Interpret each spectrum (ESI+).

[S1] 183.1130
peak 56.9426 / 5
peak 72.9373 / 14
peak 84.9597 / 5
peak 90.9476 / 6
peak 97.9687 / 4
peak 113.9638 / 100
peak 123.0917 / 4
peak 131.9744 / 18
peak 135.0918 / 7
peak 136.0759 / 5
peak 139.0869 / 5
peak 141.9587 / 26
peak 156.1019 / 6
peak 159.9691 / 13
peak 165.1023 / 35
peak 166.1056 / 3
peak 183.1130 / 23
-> Tentative composition C9H15N2O2+. Possibly formed in the source. Some main peaks are unassigned, so the spectrum may be mixed. RT 55 s.

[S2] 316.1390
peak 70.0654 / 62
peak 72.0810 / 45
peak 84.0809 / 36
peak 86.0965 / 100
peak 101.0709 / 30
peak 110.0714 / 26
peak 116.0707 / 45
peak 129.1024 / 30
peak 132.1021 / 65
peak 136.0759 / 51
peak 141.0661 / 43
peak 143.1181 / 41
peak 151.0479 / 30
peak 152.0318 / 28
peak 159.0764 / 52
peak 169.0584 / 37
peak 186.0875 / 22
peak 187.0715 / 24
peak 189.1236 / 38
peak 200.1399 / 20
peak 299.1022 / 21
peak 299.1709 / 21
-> Precursor loses C6H12O6 to 136.0759. By mass alone: 159.0764 C6H11N2O3+, 143.1181 C7H15N2O+, 141.0661 C6H9N2O2+, 136.0759 C8H10NO+, 132.1021 C6H14NO2+, 129.1024 C6H13N2O+, 116.0707 C5H10NO2+, 110.0714 C5H8N3+, 101.0709 C4H9N2O+, 86.0965 C5H12N+, 84.0809 C5H10N+, 72.0810 C4H10N+, 70.0654 C4H8N+. Possible markers: 136.0759 (tyrosine immonium), 110.0714 (histidine immonium), 86.0965 (leucine or isoleucine immonium). Formula: undetermined. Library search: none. RT 58 s.

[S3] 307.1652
peak 55.0547 / 8 <C4H7+>
peak 56.0499 / 12 <C3H6N+>
peak 70.0654 / 15 <C4H8N+>
peak 72.0810 / 28 <C4H10N+>
peak 84.0808 / 7 <C5H10N+>
peak 85.0285 / 10 <C4H5O2+>
peak 86.0964 / 12 <C5H12N+>
peak 100.0757 / 45 <C5H10NO+>
peak 101.0596 / 7 <C5H9O2+>
peak 104.0529 / 11
peak 127.0391 / 17 <C6H7O3+>
peak 129.1024 / 81 <C6H13N2O+>
peak 130.1057 / 10
peak 133.0321 / 11
peak 134.0271 / 9
peak 145.0493 / 7 <C6H9O4+>
peak 150.0584 / 34
peak 157.0971 / 15 <C7H13N2O2+>
peak 207.1129 / 67 <C11H15N2O2+>
peak 208.1166 / 7
peak 235.0752 / 7
peak 307.1649 / 100 <C16H23N2O4+ precursor>
-> Tentative composition C16H23N2O4+. This scan alone may not settle the call. RT 59 s.

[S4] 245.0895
peak 70.0654 / 32 <C4H8N+>
peak 72.0810 / 36 <C4H10N+>
peak 81.0700 / 10 <C6H9+>
peak 84.0808 / 19 <C5H10N+>
peak 86.0965 / 82 <C5H12N+>
peak 98.0212 / 13 <C2H5NNaO2+>
peak 100.0757 / 11 <C5H10NO+>
peak 112.0757 / 24 <C6H10NO+>
peak 116.0708 / 14 <C5H10NO2+>
peak 120.0808 / 17 <C8H10N+>
peak 128.1072 / 16
peak 129.1024 / 13
peak 134.0813 / 19 <C5H12NO3+>
peak 142.1226 / 10
peak 142.1593 / 11
peak 182.0812 / 16 <C9H12NO3+ (C2H2NNa lost)>
peak 200.0919 / 9 <C10H13N2NaO+•>
peak 203.0228 / 13
peak 210.0761 / 9
peak 227.1388 / 15
peak 228.0686 / 14
peak 245.0895 / 100 <C11H14N2NaO3+ precursor>
-> Tentative composition C11H14N2NaO3+. RT 59 s.

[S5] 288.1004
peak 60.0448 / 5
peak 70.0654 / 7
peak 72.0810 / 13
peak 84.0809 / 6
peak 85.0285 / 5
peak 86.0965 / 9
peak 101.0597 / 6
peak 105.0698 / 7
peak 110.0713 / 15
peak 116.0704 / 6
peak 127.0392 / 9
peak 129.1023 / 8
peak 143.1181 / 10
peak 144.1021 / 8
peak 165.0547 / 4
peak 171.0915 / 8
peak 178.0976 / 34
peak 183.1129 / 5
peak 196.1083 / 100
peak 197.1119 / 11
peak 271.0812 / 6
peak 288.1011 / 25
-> By mass alone: 171.0915 C11H11N2+, 144.1021 C7H14NO2+, 143.1181 C7H15N2O+, 129.1023 C6H13N2O+, 127.0392 C6H7O3+, 116.0704 C5H10NO2+, 110.0713 C5H8N3+, 105.0698 C8H9+, 101.0597 C5H9O2+, 86.0965 C5H12N+, 84.0809 C5H10N+, 72.0810 C4H10N+, 70.0654 C4H8N+. Formula: undetermined. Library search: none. RT 60 s.

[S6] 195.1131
peak 70.0654 / 4 <C4H8N+>
peak 73.0287 / 5 <C3H5O2+>
peak 84.0808 / 6 <C5H10N+>
peak 89.0597 / 27
peak 96.0443 / 5 <C5H6NO+ (C5H9NO lost)>
peak 106.0651 / 4 <C7H8N+ (C3H7NO2 lost)>
peak 107.0605 / 5 <C6H7N2+ (C4H8O2 lost)>
peak 109.9588 / 4
peak 126.9721 / 5
peak 131.9510 / 8
peak 133.0858 / 7
peak 134.0966 / 11 <C9H12N+ (CH3NO2 lost)>
peak 135.0441 / 6 <C8H7O2+ (C2H8N2 lost)>
peak 137.0600 / 5 <C8H9O2+ (C2H6N2 lost)>
peak 149.1075 / 13 <C9H13N2+ (CH2O2 lost)>
peak 150.0552 / 7 <C8H8NO2+ (C2H7N lost)>
peak 150.0915 / 7 <C9H12NO+ (CH3NO lost)>
peak 151.0867 / 12 <C8H11N2O+ (C2H4O lost)>
peak 178.0500 / 42
peak 178.0862 / 4 <C10H12NO2+ (NH3 lost)>
peak 179.0815 / 4 <C9H11N2O2+ (CH4 lost)>
peak 195.1131 / 100 <C10H15N2O2+ precursor>
-> Tentative composition C10H15N2O2+. This scan alone may not settle the call. RT 63 s.

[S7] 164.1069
peak 73.0524 / 5
peak 91.0541 / 44 <C7H7+ benzyl/tropylium>
peak 92.0575 / 4
peak 105.0335 / 13 <C7H5O+ (C3H9N lost)>
peak 105.0699 / 5 <C8H9+ (C2H5NO lost)>
peak 107.0491 / 5 <C7H7O+ (C3H7N lost)>
peak 118.0653 / 3
peak 119.0856 / 9 <C9H11+ (CH3NO lost)>
peak 120.0809 / 100 <C8H10N+ phenylalanine immonium>
peak 123.0441 / 8
peak 129.0699 / 47 <C10H9+ (H2O + NH3 lost)>
peak 130.0734 / 6
peak 131.0494 / 4
peak 136.0759 / 8 <C8H10NO+ (C2H4 lost)>
peak 142.9671 / 7
peak 146.0965 / 14 <C10H12N+ (H2O lost)>
peak 147.0441 / 3
peak 147.0805 / 57 <C10H11O+ (NH3 lost)>
peak 148.0758 / 24 <C9H10NO+ (CH4 lost)>
peak 148.0838 / 6
peak 164.1070 / 34 <C10H14NO+ precursor>
-> [M+H]+ of C10H13NO, probably 3-amino-4-phenylbutan-2-one, CC(=O)C(N)Cc1ccccc1. RT 66 s.
Structure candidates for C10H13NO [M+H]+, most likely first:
  3-amino-4-phenylbutan-2-one, CC(=O)C(N)Cc1ccccc1 0.74
  none of these 0.26

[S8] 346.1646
peak 55.0547 / 5 <C4H7+>
peak 72.0809 / 2
peak 86.0964 / 3 <C5H12N+>
peak 91.0542 / 2
peak 101.0597 / 7 <C5H9O2+>
peak 119.0492 / 3 <C8H7O+>
peak 136.0759 / 60 <C8H10NO+>
peak 137.0792 / 10
peak 182.0813 / 2
peak 185.0835 / 5
peak 186.0917 / 7 <C12H12NO+>
peak 246.1122 / 14 <C14H16NO3+>
peak 247.1158 / 3
peak 284.1278 / 4 <C17H18NO3+ (C2H6O2 lost)>
peak 285.1356 / 24 <C17H19NO3+•>
peak 286.1403 / 6
peak 346.1646 / 100 <C19H24NO5+ precursor>
-> Tentative composition C19H24NO5+. RT 66 s.

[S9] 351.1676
peak 70.0654 / 15 <C4H8N+>
peak 72.0810 / 37 <C4H10N+>
peak 74.0603 / 8 <C3H8NO+>
peak 75.0555 / 18 <C2H7N2O+>
peak 84.0444 / 10 <C4H6NO+>
peak 84.0808 / 30 <C5H10N+>
peak 86.0965 / 21 <C5H12N+>
peak 110.0713 / 9 <C5H8N3+>
peak 116.0707 / 18 <C5H10NO2+>
peak 120.0809 / 100 <C8H10N+>
peak 121.0843 / 7
peak 130.0655 / 18 <C9H8N+>
peak 130.0864 / 8 <C6H12NO2+>
peak 136.0758 / 11 <C8H10NO+>
peak 169.0607 / 14 <C7H9N2O3+>
peak 175.0866 / 14 <C10H11N2O+>
peak 191.1180 / 8 <C11H15N2O+>
peak 217.0975 / 14 <C12H13N2O2+>
peak 219.1487 / 10 <C13H19N2O+>
peak 234.1233 / 50 <C12H16N3O2+>
peak 235.1270 / 10
peak 333.1447 / 13
-> Tentatively Asn-Phe-Ala, CC(NC(=O)C(Cc1ccccc1)NC(=O)C(N)CC(N)=O)C(=O)O or a related isomer (C16H22N4O5, [M+H]+). RT 67 s.
Structure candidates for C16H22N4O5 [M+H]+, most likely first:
  Asn-Phe-Ala, CC(NC(=O)C(Cc1ccccc1)NC(=O)C(N)CC(N)=O)C(=O)O 0.12
  none of these 0.88

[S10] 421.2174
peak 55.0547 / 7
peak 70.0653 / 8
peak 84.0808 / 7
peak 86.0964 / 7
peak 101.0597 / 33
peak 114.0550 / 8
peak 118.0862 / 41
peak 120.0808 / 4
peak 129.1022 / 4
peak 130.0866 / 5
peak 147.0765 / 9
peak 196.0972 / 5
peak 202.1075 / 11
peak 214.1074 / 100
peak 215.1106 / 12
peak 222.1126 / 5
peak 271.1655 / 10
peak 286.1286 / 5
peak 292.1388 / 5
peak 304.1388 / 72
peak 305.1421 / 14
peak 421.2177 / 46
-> Candidate ion formulas, none certain: C18H33N2O9+ (90% of fragment height). If C18H33N2O9+: fragments: 304.1388 C13H22NO7+, 292.1388 C12H22NO7+, 286.1286 C13H20NO6+, 271.1655 C13H23N2O4+, 222.1126 C12H16NO3+, 214.1074 C10H16NO4+, 202.1075 C9H16NO4+, 196.0972 C10H14NO3+, 147.0765 C5H11N2O3+, 130.0866 C6H12NO2+, 129.1022 C6H13N2O+, 120.0808 C8H10N+, 118.0862 C5H12NO2+, 114.0550 C5H8NO2+, 101.0597 C5H9O2+, 86.0964 C5H12N+, 84.0808 C5H10N+, 70.0653 C4H8N+, 55.0547 C4H7+. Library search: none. RT 67 s.

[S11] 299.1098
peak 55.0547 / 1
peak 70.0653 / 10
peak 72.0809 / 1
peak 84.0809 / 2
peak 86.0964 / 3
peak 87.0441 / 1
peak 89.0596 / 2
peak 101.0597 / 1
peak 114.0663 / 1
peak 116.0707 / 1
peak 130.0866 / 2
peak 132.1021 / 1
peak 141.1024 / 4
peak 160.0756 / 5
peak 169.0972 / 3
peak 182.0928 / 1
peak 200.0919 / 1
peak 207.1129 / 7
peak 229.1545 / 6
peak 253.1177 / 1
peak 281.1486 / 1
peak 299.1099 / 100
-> By mass alone: 169.0972 C8H13N2O2+, 141.1024 C7H13N2O+, 132.1021 C6H14NO2+, 116.0707 C5H10NO2+, 114.0663 C4H8N3O+, 101.0597 C5H9O2+, 89.0596 C4H9O2+, 87.0441 C4H7O2+, 86.0964 C5H12N+, 84.0809 C5H10N+, 72.0809 C4H10N+, 70.0653 C4H8N+, 55.0547 C4H7+. Possible markers: 89.0596 (polyethylene glycol unit), 86.0964 (leucine or isoleucine immonium), 84.0809 (lysine or pipecolate immonium). Formula: undetermined. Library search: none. RT 67 s.

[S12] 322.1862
peak 57.0339 / 14 <C3H5O+>
peak 70.0654 / 33 <C4H8N+>
peak 72.0810 / 36 <C4H10N+>
peak 83.0491 / 10 <C5H7O+>
peak 84.0808 / 16 <C5H10N+>
peak 86.0964 / 36 <C5H12N+>
peak 95.0493 / 8 <C6H7O+>
peak 101.0598 / 9 <C5H9O2+>
peak 103.0390 / 100 <C4H7O3+>
peak 107.0492 / 10 <C7H7O+>
peak 110.0714 / 14 <C5H8N3+>
peak 111.0440 / 32 <C6H7O2+>
peak 120.0808 / 65 <C8H10N+>
peak 124.0394 / 18 <C6H6NO2+>
peak 129.1024 / 15 <C6H13N2O+>
peak 173.1286 / 9 <C8H17N2O2+>
peak 185.0810 / 48
peak 195.1130 / 12 <C10H15N2O2+>
peak 205.0974 / 19 <C11H13N2O2+>
peak 207.1134 / 9 <C11H15N2O2+>
peak 219.1490 / 28 <C13H19N2O+>
peak 247.1441 / 8 <C14H19N2O2+ (CH5N3O lost)>
-> Tentative composition C15H24N5O3+. This ion alone may not settle the call. RT 68 s.

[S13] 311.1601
peak 55.0547 / 15 <C4H7+>
peak 83.0492 / 6 <C5H7O+>
peak 101.0597 / 34 <C5H9O2+>
peak 111.0553 / 56 <C5H7N2O+>
peak 112.0586 / 2
peak 193.0974 / 5 <C10H13N2O2+>
peak 195.1129 / 4 <C10H15N2O2+>
peak 211.1078 / 76 <C10H15N2O3+>
peak 212.1115 / 9
peak 213.1235 / 3 <C10H17N2O3+ (C5H6O2 lost)>
peak 311.1599 / 100 <C15H23N2O5+ precursor>
-> Tentative composition C15H23N2O5+. This spectrum alone may not be enough to confirm it. RT 68 s.

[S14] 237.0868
peak 68.0497 / 4
peak 84.0444 / 16 <C4H6NO+>
peak 87.0440 / 4
peak 98.0601 / 5 <C5H8NO+>
peak 104.0528 / 5
peak 114.0550 / 43 <C5H8NO2+>
peak 120.0808 / 7 <C8H10N+>
peak 137.1075 / 16 <C8H13N2+ (C3O4 lost)>
peak 142.0500 / 100 <C6H8NO3+ (C5H5NO lost)>
peak 143.0533 / 5
peak 144.0656 / 10 <C6H10NO3+ (C5H3NO lost)>
peak 146.0638 / 6
peak 150.0583 / 5
peak 164.0705 / 5 <C9H10NO2+ (C2H3NO2 lost)>
peak 166.0860 / 4 <C9H12NO2+ (C2HNO2 lost)>
peak 170.0446 / 10 <C7H8NO4+ (C4H5N lost)>
peak 174.0585 / 4
peak 192.0673 / 5
peak 213.9227 / 3
peak 218.0921 / 13
peak 221.1282 / 11
peak 237.0866 / 7 <C11H13N2O4+ precursor>
-> C11H13N2O4+; most likely C11H12N2O4 as [M+H]+. No structure assigned. RT 70 s.
Structure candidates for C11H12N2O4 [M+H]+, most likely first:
  O=C(CN1C(=O)CCC1C(=O)O)c1ccc[nH]1 (in silico) 0.16
  none of these 0.84

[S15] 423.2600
peak 84.0808 / 71 <C5H10N+>
peak 85.0842 / 3
peak 86.0965 / 13 <C5H12N+>
peak 101.1073 / 7 <C5H13N2+>
peak 112.0506 / 3
peak 129.1023 / 100 <C6H13N2O+>
peak 130.1056 / 6
peak 136.0759 / 7 <C8H10NO+>
peak 197.1651 / 6 <C11H21N2O+>
peak 242.1861 / 7 <C12H24N3O2+>
peak 295.1652 / 3
peak 423.2601 / 10 <C21H35N4O5+ precursor>
-> Tentatively Lys-Leu-Tyr, CC(C)CC(NC(=O)C(N)CCCCN)C(=O)NC(Cc1ccc(O)cc1)C(=O)O or a related isomer (C21H34N4O5, [M+H]+). Likely class: Polypeptides. RT 73 s.
Structure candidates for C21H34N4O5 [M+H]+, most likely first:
  Lys-Leu-Tyr, CC(C)CC(NC(=O)C(N)CCCCN)C(=O)NC(Cc1ccc(O)cc1)C(=O)O 0.24
  Lys-Ile-Tyr, CCC(C)C(NC(=O)C(N)CCCCN)C(=O)NC(Cc1ccc(O)cc1)C(=O)O 0.13
  Leu-Lys-Tyr, CC(C)CC(N)C(=O)NC(CCCCN)C(=O)NC(Cc1ccc(O)cc1)C(=O)O 0.11
  none of these 0.52

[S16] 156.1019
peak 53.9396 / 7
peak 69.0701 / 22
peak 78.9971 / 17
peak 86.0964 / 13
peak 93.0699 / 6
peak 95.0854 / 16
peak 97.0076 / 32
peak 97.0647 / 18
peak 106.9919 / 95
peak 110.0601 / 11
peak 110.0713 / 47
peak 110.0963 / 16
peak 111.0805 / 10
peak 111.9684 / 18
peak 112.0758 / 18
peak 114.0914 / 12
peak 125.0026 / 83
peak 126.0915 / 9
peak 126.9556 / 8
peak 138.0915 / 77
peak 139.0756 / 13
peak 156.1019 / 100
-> C8H14NO2+; most likely C8H13NO2 as [M+H]+. No structure assigned. RT 74 s.

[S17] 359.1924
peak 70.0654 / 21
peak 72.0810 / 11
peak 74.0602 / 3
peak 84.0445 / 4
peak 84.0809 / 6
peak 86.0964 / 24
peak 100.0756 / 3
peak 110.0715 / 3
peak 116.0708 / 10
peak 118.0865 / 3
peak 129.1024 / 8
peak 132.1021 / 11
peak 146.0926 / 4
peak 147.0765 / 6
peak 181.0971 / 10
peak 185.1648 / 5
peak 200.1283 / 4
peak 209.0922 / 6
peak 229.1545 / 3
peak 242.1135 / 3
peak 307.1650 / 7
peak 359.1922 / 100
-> Candidate ion formulas, none certain: C15H27N4O6+ (95% of fragment height). If right, neutral C15H26N4O6, [M+H]+. If C15H27N4O6+: fragment formulas: 242.1135 C10H16N3O4+, 229.1545 C11H21N2O3+, 209.0922 C10H13N2O3+, 200.1283 C10H18NO3+, 185.1648 C10H21N2O+, 181.0971 C9H13N2O2+, 147.0765 C5H11N2O3+, 146.0926 C5H12N3O2+, 132.1021 C6H14NO2+, 129.1024 C6H13N2O+, 118.0865 C5H12NO2+, 116.0708 C5H10NO2+, 110.0715 C5H8N3+, 100.0756 C5H10NO+, 86.0964 C5H12N+, 84.0809 C5H10N+, 84.0445 C4H6NO+, 74.0602 C3H8NO+, 72.0810 C4H10N+, 70.0654 C4H8N+. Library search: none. RT 75 s.

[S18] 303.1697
peak 69.0701 / 5 <C5H9+>
peak 70.0653 / 8 <C4H8N+>
peak 72.0809 / 7 <C4H10N+>
peak 84.0444 / 5 <C4H6NO+>
peak 84.0808 / 7 <C5H10N+>
peak 86.0965 / 99 <C5H12N+>
peak 87.0998 / 7
peak 100.0756 / 33 <C5H10NO+>
peak 105.0699 / 100 <C8H9+>
peak 106.0733 / 9
peak 116.0707 / 7 <C5H10NO2+>
peak 146.0814 / 19 <C6H12NO3+>
peak 158.1176 / 9 <C8H16NO2+>
peak 189.1235 / 9 <C8H17N2O3+>
peak 199.1808 / 23
peak 200.1840 / 6
peak 202.0864 / 10 <C12H12NO2+>
peak 213.1386 / 13 <C14H17N2+ (C3H6O3 lost)>
peak 227.1752 / 13
peak 259.1652 / 5
peak 285.1226 / 14
peak 303.1701 / 82 <C17H23N2O3+ precursor>
-> Tentative composition C17H23N2O3+. RT 76 s.

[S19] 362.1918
peak 70.0654 / 11 <C4H8N+>
peak 72.0810 / 10 <C4H10N+>
peak 74.0602 / 37 <C3H8NO+>
peak 84.0445 / 13 <C4H6NO+>
peak 84.0809 / 9 <C5H10N+>
peak 86.0964 / 30 <C5H12N+>
peak 101.0710 / 10 <C4H9N2O+>
peak 102.0549 / 13 <C4H8NO2+>
peak 129.1024 / 11 <C6H13N2O+>
peak 132.1022 / 14 <C6H14NO2+>
peak 140.0708 / 32 <C7H10NO2+>
peak 164.1071 / 9 <C10H14NO+>
peak 168.0655 / 19 <C8H10NO3+>
peak 185.0925 / 17 <C8H13N2O3+>
peak 197.1290 / 9 <C10H17N2O2+>
peak 203.1029 / 100 <C8H15N2O4+>
peak 204.1062 / 10
peak 217.1370 / 11
peak 231.0974 / 80 <C9H15N2O5+>
peak 232.1005 / 11
peak 243.1338 / 13 <C11H19N2O4+>
peak 309.1805 / 14
-> Tentatively Thr-Glu-Ile, CCC(C)C(NC(=O)C(CCC(=O)O)NC(=O)C(N)C(C)O)C(=O)O or a related isomer (C15H27N3O7, [M+H]+). Likely class: Polypeptides. RT 76 s.
Structure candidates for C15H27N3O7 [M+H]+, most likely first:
  Thr-Glu-Leu, CC(C)CC(NC(=O)C(CCC(=O)O)NC(=O)C(N)C(C)O)C(=O)O 0.25
  Thr-Glu-Ile, CCC(C)C(NC(=O)C(CCC(=O)O)NC(=O)C(N)C(C)O)C(=O)O 0.09
  none of these 0.66

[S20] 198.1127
peak 74.0966 / 3 <C4H12N+>
peak 98.0600 / 11 <C5H8NO+>
peak 101.0596 / 4 <C5H9O2+ (C5H7NO lost)>
peak 105.0698 / 2 <C8H9+ (C2H7NO3 lost)>
peak 106.9920 / 4
peak 112.0756 / 4 <C6H10NO+ (C4H6O2 lost)>
peak 125.0027 / 5
peak 128.9509 / 19
peak 135.9456 / 4
peak 146.9617 / 6
peak 149.0390 / 2
peak 152.1069 / 10 <C9H14NO+ (CH2O2 lost)>
peak 154.0862 / 17 <C8H12NO2+ (C2H4O lost)>
peak 154.1227 / 12 <C9H16NO+ (CO2 lost)>
peak 158.0027 / 4
peak 158.9613 / 8
peak 172.1330 / 4
peak 174.9849 / 5
peak 177.0340 / 6
peak 180.1020 / 10 <C10H14NO2+ (H2O lost)>
peak 195.0445 / 6
peak 198.1127 / 100 <C10H16NO3+ precursor>
-> Tentative composition C10H16NO3+. This ion alone may not settle the call. RT 77 s.

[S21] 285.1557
peak 70.0653 / 3 <C4H8N+>
peak 87.0441 / 3 <C4H7O2+>
peak 101.0598 / 5 <C5H9O2+>
peak 134.0965 / 4 <C9H12N+>
peak 140.0821 / 3 <C6H10N3O+>
peak 146.0921 / 5 <C5H12N3O2+>
peak 162.0913 / 6 <C10H12NO+>
peak 164.1068 / 2 <C10H14NO+>
peak 172.0401 / 2
peak 176.1071 / 33 <C11H14NO+>
peak 180.1020 / 8 <C10H14NO2+>
peak 192.1020 / 17 <C11H14NO2+ (CH7N3O2 lost)>
peak 194.1180 / 2 <C11H16NO2+ (CH5N3O2 lost)>
peak 204.1020 / 29
peak 210.1126 / 6 <C11H16NO3+ (CH5N3O lost)>
peak 222.1123 / 17
peak 238.1073 / 3
peak 240.1228 / 5
peak 249.1346 / 4 <C12H17N4O2+ (2 H2O lost)>
peak 250.1075 / 3
peak 267.1450 / 5 <C12H19N4O3+ (H2O lost)>
peak 285.1555 / 100 <C12H21N4O4+ precursor>
-> Tentative composition C12H21N4O4+. This spectrum alone may not be enough to confirm it. RT 78 s.

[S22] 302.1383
peak 55.0547 / 14 <C4H7+>
peak 70.0654 / 4 <C4H8N+>
peak 72.0810 / 3 <C4H10N+>
peak 83.0493 / 4 <C5H7O+>
peak 84.0808 / 2 <C5H10N+>
peak 86.0965 / 9 <C5H12N+>
peak 101.0597 / 13 <C5H9O2+>
peak 105.0698 / 6 <C8H9+>
peak 114.0662 / 3
peak 120.0807 / 2 <C8H10N+>
peak 129.1024 / 3
peak 152.0455 / 4
peak 158.1175 / 3
peak 202.0865 / 47 <C12H12NO2+>
peak 203.0899 / 7
peak 207.0330 / 2
peak 225.1024 / 2
peak 236.0591 / 2
peak 267.1126 / 2
peak 285.1232 / 26
peak 286.1265 / 2
peak 302.1385 / 100 <C17H20NO4+ precursor>
-> Tentative composition C17H20NO4+. RT 79 s.

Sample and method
Organism or sample type: Homo sapiens
Mass spectrometer: Q Exactive
Preparation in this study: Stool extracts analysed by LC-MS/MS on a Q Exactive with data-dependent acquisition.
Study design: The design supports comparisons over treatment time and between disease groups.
This injection: clinical group: Crohn's disease; time: week 4; material: feces
Title: Untargeted Metabolomics Samples UCSD
MassIVE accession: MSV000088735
